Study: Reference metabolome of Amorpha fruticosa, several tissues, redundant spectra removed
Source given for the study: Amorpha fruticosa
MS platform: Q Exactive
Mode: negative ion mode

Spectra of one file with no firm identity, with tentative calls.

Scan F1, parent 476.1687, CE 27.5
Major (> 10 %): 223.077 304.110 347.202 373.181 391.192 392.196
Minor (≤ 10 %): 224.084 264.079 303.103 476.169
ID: Candidate ion formulas, none certain: C23H30N3O4S2- (94% of fragment height). If right, neutral C23H31N3O4S2, [M-H]-. Under C23H30N3O4S2-: fragments: 303.103 C20H15O3-, 264.079 C15H10N3O2-, 224.084 C13H10N3O-.

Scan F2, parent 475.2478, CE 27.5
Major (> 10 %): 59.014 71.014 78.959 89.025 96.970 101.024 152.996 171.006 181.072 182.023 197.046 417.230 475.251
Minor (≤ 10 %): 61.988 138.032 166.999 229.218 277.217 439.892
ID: Candidate ion formulas, none certain: C23H40O8P- (89% of fragment height). Small ions: 101.024 C4H5O3-, 89.025 C3H5O3-, 71.014 C3H3O2-, 59.014 C2H3O2-.

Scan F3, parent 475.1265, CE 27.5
Major (> 10 %): 59.014 [C2H3O2-] 255.030 283.025 297.040 [C16H9O6- (loss of C7H14O5)] 298.048 [C16H10O6-•] 313.072 [C17H13O6- (loss of C6H10O5)] 475.125 [C23H23O11- precursor]
Minor (≤ 10 %): 71.014 [C3H3O2-] 73.030 [C3H5O2-] 89.025 [C3H5O3-] 101.024 [C4H5O3-] 113.025 [C5H5O3-] 135.045 [C8H7O2-] 211.040 [C13H7O3-] 271.061 [C15H11O5-] 284.029 299.053 313.037 314.075 343.213
ID: Tentatively linaroside, COc1ccc(-c2cc(=O)c3c(O)c(OC)c(OC4OC(CO)C(O)C(O)C4O)cc3o2)cc1 or a related isomer (C23H24O11, [M-H]-). Estimated probability 0.50.

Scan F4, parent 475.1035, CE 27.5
Major (> 10 %): 179.072 [C10H11O3-] 296.033 297.040
Minor (≤ 10 %): 224.048 239.035 269.046 [C15H9O5-] 475.104 [C26H19O9- precursor]
ID: Best ion formula, uncertain: C26H19O9-. Estimated probability 0.82.

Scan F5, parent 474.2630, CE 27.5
Major (> 10 %): 78.959 [O3P-] 152.996 [C3H6O5P-] 171.007 [C3H8O6P-] 474.263 [C23H41NO7P- precursor]
Minor (≤ 10 %): 96.970 [H2O4P-]
ID: Tentatively GP-NAE 18:3, CCC=CCC=CCC=CCCCCCCCC(=O)NCCOP(=O)(O)OCC(O)CO or a related isomer (C23H42NO7P, [M-H]-). Class: Glycerophospholipids. Estimated probability 0.58.
Possible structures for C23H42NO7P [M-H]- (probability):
- GP-NAE 18:3, CCC=CCC=CCC=CCCCCCCCC(=O)NCCOP(=O)(O)OCC(O)CO, p=0.58
- CCC=CCC=CCC=CCCCCCCCC(=O)C(CN)OP(=O)(O)OCC(O)CO, p=0.06
- something else, p=0.36

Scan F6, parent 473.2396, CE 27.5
Major (> 10 %): 59.014 [C2H3O2-]
ID: Best ion formula, uncertain: C23H37O10-. Estimated probability 0.51.

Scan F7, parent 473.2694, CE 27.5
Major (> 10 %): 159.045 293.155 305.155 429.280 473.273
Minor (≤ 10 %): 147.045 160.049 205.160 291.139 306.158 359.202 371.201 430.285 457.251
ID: Candidate ion formulas, none certain: C23H41N2O6S- (83% of fragment height). Neutral losses: CO2 to 429.280.

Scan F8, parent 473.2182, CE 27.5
Major (> 10 %): 59.014 [C2H3O2-] 61.988
Minor (≤ 10 %): 70.022
ID: Best ion formula, uncertain: C26H33O8-. Estimated probability 0.81.

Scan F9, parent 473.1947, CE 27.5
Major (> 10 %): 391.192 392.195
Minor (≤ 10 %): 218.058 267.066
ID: Best ion formula, uncertain: C25H25N6O4-.

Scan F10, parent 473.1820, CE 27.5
Major (> 10 %): 59.014 [C2H3O2-] 211.076 [C14H11O2-] 221.061 [C15H9O2-] 239.072 [C15H11O3-] 254.095 [C16H14O3-•] 269.118 [C17H17O3-]
Minor (≤ 10 %): 160.843 167.035 [C8H7O4-] 193.066 [C14H9O-] 195.082 [C14H11O-] 240.075 255.098 270.123 282.054
ID: Best ion formula, uncertain: C25H29O9-. Estimated probability 0.80.

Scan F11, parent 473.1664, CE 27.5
Major (> 10 %): 59.014 [C2H3O2-] 71.014 [C3H3O2-] 132.022 134.038 [C8H6O2-•] 160.017 175.040 [C10H7O3-] 193.051 [C10H9O4-] 473.167 [C21H29O12- precursor]
Minor (≤ 10 %): 73.030 [C3H5O2-] 88.988 [C2HO4-] 89.024 [C3H5O3-] 101.025 [C4H5O3-] 113.025 [C5H5O3-] 135.031 [C4H7O5-] 149.061 [C9H9O2-] 176.044 235.061 [C12H11O5-]
ID: Tentatively 6-Feruloylglucose 2,3,4-trihydroxy-3-methylbutylglycoside, COc1cc(C=CC(=O)OCC2OC(OCC(O)C(C)(O)CO)C(O)C(O)C2O)ccc1O or a related isomer (C21H30O12, [M-H]-). Class: Fatty Acyls. Estimated probability 0.52.
Possible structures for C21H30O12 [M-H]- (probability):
- 6-Feruloylglucose 2,3,4-trihydroxy-3-methylbutylglycoside, COc1cc(C=CC(=O)OCC2OC(OCC(O)C(C)(O)CO)C(O)C(O)C2O)ccc1O, p=0.07
- COc1cc(C=CC(=O)OCC2OC(OCC(C)(O)C(O)CO)C(O)C(O)C2O)ccc1O (in silico), p=0.03
- something else, p=0.90

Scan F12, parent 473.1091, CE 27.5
Major (> 10 %): 59.014 [C2H3O2-] 117.035 [C8H5O-] 281.046 [C16H9O5- (loss of C7H12O6)] 283.061 [C16H11O5- (loss of C7H10O6)] 311.056 [C17H11O6- (loss of C6H10O5)] 323.056 [C18H11O6- (loss of C5H10O5)] 341.067 [C18H13O7- (loss of C5H8O4)] 473.109 [C23H21O11- precursor]
Minor (≤ 10 %): 71.014 [C3H3O2-] 161.025 [C9H5O3-] 269.046 [C15H9O5-] 284.064 293.046 [C17H9O5- (loss of C6H12O6)] 295.061 [C17H11O5- (loss of C6H10O6)] 312.060 413.088 [C21H17O9- (loss of C2H4O2)]
ID: [M-H]- of C23H22O11; probably Vitexin 2''-acetate, CC(=O)OC1C(c2c(O)cc(O)c3c(=O)cc(-c4ccc(O)cc4)oc23)OC(CO)C(O)C1O or a near isomer. Class: Flavonoids. Estimated probability 0.83.

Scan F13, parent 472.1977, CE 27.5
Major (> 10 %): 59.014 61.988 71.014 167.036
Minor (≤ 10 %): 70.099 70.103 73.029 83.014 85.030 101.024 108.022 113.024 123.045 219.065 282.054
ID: Small ions: 123.045 C7H7O2-, 113.024 C5H5O3-, 83.014 C4H3O2-, 71.014 C3H3O2-, 59.014 C2H3O2-.

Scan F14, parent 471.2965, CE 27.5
Major (> 10 %): 277.217 [C18H29O2- (loss of C7H14O6)]
Minor (≤ 10 %): 59.014 [C2H3O2-] 278.221
ID: C25H43O8-; most likely C25H44O8 as [M-H]-. No structure assigned. Estimated probability 0.71.

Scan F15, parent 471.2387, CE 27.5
Major (> 10 %): 59.014 [C2H3O2-] 241.124 [C16H17O2-] 355.155 [C21H23O5- (loss of C6H12O2)]
Minor (≤ 10 %): 135.046 [C8H7O2-] 219.066 [C12H11O4-] 226.100 411.218 [C25H31O5- (loss of C2H4O2)]
ID: Best ion formula, uncertain: C27H35O7-. Estimated probability 0.79.

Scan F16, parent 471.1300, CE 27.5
Major (> 10 %): 59.014 [C2H3O2-] 71.014 [C3H3O2-] 223.040 252.043 [C15H8O4-•] 267.066 [C16H11O4-]
Minor (≤ 10 %): 73.029 [C3H5O2-] 85.030 [C4H5O2-] 89.024 [C3H5O3-] 99.009 [C4H3O3-] 101.025 [C4H5O3-] 113.025 [C5H5O3-] 132.022 195.045 [C13H7O2-] 251.035 253.046 268.070
ID: Tentatively Formononetin 7-O-(6''-acetylglcoside), COc1ccc(-c2coc3cc(OC4OC(COC(C)=O)C(O)C(O)C4O)ccc3c2=O)cc1 or a related isomer (C24H24O10, [M-H]-). Class: Isoflavonoids. Estimated probability 0.51.
Possible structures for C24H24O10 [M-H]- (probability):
- Formononetin 7-O-(6''-acetylglcoside), COc1ccc(-c2coc3cc(OC4OC(COC(C)=O)C(O)C(O)C4O)ccc3c2=O)cc1, p=0.12
- something else, p=0.88

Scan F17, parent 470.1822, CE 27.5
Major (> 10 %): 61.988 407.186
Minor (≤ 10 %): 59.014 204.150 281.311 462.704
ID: Candidate ion formulas, none certain: C25H28NO8- (69% of fragment height). Small ions: 59.014 C2H3O2-.

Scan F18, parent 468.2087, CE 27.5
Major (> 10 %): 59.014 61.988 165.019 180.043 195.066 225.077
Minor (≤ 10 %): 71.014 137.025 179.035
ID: Small ions: 71.014 C3H3O2-, 59.014 C2H3O2-.

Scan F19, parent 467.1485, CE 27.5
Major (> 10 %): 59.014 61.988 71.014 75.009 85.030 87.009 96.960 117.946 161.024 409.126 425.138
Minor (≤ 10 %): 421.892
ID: Neutral losses: C2H2O to 425.138. Small ions: 87.009 C3H3O3-, 85.030 C4H5O2-, 75.009 C2H3O3-, 71.014 C3H3O2-, 59.014 C2H3O2-.
